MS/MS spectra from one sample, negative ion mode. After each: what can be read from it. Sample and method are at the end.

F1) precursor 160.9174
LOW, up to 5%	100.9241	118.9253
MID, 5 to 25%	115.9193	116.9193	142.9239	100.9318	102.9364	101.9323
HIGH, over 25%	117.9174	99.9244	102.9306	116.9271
Reads as inorganic or metal-containing ion. The spectrum may be mixed. Retention 8.9 min. Energy setting: 21.5.

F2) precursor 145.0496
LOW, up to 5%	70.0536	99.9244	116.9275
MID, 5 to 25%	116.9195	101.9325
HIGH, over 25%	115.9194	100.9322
Reads as inorganic or metal-containing ion. The spectrum may be mixed. Retention 8.8 min. Energy setting: 21.5.

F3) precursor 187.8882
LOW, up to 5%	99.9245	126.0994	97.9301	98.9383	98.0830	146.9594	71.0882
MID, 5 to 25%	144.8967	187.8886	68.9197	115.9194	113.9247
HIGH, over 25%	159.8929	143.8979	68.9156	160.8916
Reads as inorganic or metal-containing ion. Retention 8.8 min. Energy setting: 21.5.

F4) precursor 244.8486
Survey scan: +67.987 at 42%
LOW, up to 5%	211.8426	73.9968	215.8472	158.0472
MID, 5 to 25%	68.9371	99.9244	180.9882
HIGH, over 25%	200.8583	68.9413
Reads as inorganic or metal-containing ion. Retention 8.8 min. Energy setting: 21.5.

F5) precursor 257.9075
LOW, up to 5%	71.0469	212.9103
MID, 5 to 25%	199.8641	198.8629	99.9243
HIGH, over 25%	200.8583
Reads as inorganic or metal-containing ion. Retention 8.8 min. Energy setting: 21.5.

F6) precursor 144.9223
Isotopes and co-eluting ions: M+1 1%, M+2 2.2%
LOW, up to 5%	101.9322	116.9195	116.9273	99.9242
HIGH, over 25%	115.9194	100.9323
Reads as inorganic or metal-containing ion. Retention 8.9 min. Energy setting: 21.5.

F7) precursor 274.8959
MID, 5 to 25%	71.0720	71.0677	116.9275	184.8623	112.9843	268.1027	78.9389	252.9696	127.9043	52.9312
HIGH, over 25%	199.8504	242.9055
Reads as inorganic or metal-containing ion. Retention 8.9 min. Energy setting: 21.5.

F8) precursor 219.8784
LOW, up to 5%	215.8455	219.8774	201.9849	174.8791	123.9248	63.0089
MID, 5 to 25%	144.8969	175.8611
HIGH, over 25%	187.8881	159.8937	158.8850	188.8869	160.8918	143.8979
Reads as inorganic or metal-containing ion. Retention 8.8 min. Energy setting: 21.5.

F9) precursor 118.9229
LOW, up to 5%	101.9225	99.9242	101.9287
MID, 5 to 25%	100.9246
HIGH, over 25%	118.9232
Reads as inorganic or metal-containing ion. The spectrum may be mixed. Retention 8.8 min. Energy setting: 21.5.

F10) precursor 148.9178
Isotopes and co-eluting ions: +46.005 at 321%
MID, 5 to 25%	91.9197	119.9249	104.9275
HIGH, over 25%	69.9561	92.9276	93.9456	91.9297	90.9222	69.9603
Reads as inorganic or metal-containing ion. Retention 8.8 min. Energy setting: 21.5.

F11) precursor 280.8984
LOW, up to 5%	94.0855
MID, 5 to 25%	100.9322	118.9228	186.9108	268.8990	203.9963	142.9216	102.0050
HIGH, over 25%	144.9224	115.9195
Reads as inorganic or metal-containing ion. Retention 8.8 min. Energy setting: 21.5.

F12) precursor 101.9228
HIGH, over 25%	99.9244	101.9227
Reads as inorganic or metal-containing ion. A better scan would help confirm this. The spectrum may be mixed. Retention 8.9 min. Energy setting: 21.5.

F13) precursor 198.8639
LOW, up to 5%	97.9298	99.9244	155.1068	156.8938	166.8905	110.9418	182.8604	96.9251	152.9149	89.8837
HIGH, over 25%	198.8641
Reads as inorganic or metal-containing ion. Retention 8.8 min. Energy setting: 21.5.

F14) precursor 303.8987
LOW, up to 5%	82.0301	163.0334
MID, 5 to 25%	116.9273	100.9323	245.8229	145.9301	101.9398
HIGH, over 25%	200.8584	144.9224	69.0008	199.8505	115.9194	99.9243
Reads as inorganic or metal-containing ion. Retention 8.8 min. Energy setting: 21.5.

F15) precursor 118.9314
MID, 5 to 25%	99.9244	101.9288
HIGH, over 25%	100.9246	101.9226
Reads as inorganic or metal-containing ion. The spectrum may be mixed. Retention 8.8 min. Energy setting: 21.5.

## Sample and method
Sample origin: Solanum lycopersicum
Mass spectrometer: Thermo Q Exactive Plus Orbitrap
Method: C30 reversed phase, negative mode
Material: roots
Extract: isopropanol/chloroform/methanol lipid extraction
Treatment: control (no waterlogging)
Strain: Moneymaker
Study: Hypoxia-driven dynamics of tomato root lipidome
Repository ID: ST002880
